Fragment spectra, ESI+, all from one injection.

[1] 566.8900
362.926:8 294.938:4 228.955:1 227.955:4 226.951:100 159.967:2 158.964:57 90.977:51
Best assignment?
Reads as inorganic or metal-containing ion. Estimated probability 0.80. tR 462 s.

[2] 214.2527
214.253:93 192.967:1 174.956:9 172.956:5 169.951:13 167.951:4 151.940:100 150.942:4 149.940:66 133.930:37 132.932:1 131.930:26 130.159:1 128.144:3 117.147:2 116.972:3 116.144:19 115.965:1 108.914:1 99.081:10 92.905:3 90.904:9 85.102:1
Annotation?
Ion C14H32N+, likely [M+H]+ of C14H31N; structure open. Much of the strong signal is not assigned to this ion. tR 464 s.

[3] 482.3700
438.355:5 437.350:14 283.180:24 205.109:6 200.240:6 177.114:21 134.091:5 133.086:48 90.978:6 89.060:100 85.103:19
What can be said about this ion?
Ion formula probably C24H52NO8+. Estimated probability 0.85. tR 444 s.
Annotated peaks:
437.350 C23H49O7+ loss of CH3NO
205.109 C9H17O5+
177.114 C11H15NO+•
133.086 C6H13O3+
89.060 C4H9O2+

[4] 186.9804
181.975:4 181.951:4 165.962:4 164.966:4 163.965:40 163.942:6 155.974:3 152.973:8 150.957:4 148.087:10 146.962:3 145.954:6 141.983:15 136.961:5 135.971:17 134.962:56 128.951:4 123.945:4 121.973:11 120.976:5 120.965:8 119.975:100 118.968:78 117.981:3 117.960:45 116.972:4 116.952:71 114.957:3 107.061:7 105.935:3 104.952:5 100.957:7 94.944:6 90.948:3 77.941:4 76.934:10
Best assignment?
Reads as inorganic or metal-containing ion. Estimated probability 0.80. tR 465 s.

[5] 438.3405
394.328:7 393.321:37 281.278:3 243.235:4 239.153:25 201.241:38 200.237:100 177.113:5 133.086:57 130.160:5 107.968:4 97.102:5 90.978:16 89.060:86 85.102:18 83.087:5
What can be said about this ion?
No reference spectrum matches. Candidate ion formulas, none certain: C22H48NO7+ 0.36. Mass differences fit CH3NO to 393.321. Low-mass fragments fit 130.160 C8H20N+, 89.060 C4H9O2+. Often a marker: 89.060 (polyethylene glycol unit); isomers are possible. tR 442 s.

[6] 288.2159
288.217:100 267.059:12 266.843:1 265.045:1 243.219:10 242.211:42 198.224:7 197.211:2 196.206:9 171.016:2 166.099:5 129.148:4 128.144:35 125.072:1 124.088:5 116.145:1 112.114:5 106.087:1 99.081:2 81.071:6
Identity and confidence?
Ion formula probably C15H30NO4+. Estimated probability 0.76. tR 450 s.
Annotated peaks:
288.217 precursor
242.211 C14H28NO2+ loss of CH2O2
196.206 C13H26N+ loss of C2H4O4
128.144 C8H18N+
99.081 C6H11O+
81.071 C6H9+

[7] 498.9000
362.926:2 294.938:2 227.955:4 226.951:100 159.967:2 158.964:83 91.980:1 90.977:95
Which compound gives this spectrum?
Reads as salt cluster ion (C7H3O10F6Na6+). Estimated probability 0.96. tR 462 s.

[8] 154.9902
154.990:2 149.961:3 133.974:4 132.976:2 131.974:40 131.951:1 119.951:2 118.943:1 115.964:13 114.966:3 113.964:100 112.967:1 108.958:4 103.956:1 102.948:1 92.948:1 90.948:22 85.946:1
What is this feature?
Reads as inorganic or metal-containing ion. Estimated probability 0.80. tR 466 s.

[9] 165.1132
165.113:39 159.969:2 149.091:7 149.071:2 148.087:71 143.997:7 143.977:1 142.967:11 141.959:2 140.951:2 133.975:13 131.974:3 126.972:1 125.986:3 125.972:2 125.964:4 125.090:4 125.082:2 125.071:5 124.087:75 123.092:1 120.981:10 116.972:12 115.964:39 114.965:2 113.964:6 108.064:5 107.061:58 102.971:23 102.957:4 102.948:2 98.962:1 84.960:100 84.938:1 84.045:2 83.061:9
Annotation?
Ion formula probably C8H13N4+. tR 465 s.

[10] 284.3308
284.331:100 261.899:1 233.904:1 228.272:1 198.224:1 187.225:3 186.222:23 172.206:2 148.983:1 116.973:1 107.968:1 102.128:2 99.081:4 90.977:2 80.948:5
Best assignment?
Ion formula probably C19H42N+. The call may need more than this one scan. Estimated probability 0.66. tR 459 s.
Annotated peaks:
284.331 precursor
186.222 C12H28N+ loss of C7H14
172.206 C11H26N+
102.128 C6H16N+

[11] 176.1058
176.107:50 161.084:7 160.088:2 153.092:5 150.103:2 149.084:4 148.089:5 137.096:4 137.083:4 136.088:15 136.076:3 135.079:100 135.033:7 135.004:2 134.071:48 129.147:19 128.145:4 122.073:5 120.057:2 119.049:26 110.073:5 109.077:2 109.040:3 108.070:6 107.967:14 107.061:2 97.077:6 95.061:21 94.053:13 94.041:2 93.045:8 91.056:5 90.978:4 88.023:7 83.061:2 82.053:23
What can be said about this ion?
Ion formula probably C11H14NO+. A better scan would help confirm this. tR 454 s.

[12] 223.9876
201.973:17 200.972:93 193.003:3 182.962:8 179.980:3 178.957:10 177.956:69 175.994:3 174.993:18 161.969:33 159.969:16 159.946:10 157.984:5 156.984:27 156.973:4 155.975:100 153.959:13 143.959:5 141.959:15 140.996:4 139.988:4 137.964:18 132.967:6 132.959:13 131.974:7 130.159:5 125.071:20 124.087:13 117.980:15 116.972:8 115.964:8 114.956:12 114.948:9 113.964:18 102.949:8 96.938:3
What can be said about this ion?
Reads as inorganic or metal-containing ion. Estimated probability 0.80. tR 464 s.

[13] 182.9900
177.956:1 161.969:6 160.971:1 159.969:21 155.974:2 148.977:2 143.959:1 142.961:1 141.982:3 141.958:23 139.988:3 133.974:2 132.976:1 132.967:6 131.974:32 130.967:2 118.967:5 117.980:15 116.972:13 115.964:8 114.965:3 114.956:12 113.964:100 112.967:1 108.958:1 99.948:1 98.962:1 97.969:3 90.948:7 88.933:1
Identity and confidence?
Reads as inorganic or metal-containing ion. Estimated probability 0.80. tR 466 s.

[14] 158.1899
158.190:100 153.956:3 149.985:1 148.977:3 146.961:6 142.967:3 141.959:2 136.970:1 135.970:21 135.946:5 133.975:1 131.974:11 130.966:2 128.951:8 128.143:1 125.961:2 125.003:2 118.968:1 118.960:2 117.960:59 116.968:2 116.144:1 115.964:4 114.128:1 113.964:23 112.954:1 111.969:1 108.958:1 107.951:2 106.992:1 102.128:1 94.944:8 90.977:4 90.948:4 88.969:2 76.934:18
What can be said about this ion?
Reads as inorganic or metal-containing ion. Estimated probability 0.80. tR 464 s.

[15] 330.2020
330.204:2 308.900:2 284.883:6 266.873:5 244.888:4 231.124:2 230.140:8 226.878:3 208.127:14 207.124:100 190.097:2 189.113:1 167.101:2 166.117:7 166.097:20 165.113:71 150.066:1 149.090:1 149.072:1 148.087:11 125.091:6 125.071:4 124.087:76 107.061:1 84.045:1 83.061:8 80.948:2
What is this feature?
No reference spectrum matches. Candidate ion formulas, none certain: C15H28N3O5+ 0.45. Low-mass fragments fit 166.097 C8H12N3O+, 83.061 C4H7N2+. tR 463 s.

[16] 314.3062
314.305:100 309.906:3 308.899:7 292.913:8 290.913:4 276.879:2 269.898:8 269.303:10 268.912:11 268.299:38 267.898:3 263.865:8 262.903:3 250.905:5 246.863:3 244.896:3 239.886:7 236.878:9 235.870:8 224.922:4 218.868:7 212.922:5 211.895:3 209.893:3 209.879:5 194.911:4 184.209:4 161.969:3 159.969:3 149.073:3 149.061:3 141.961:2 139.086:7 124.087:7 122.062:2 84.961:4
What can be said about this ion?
[M+H]+ of C19H39NO2; a weak lead is CCCCCCCCCCCCCNC(C(=O)O)C(C)CC or something close to it. tR 465 s.

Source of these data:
Source given for the study: Homo sapiens
MS platform: Q Exactive
Preparation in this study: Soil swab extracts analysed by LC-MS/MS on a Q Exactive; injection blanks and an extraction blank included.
Run details: time: 10 days since placement; health: post rupture; material: soil beneath corpse left hip; setting: pine forest; treatment: corpse decomposition
Dataset: Soil from Forensics Body Decomposition Project
Tags: Corpse, Swab, Decomposition
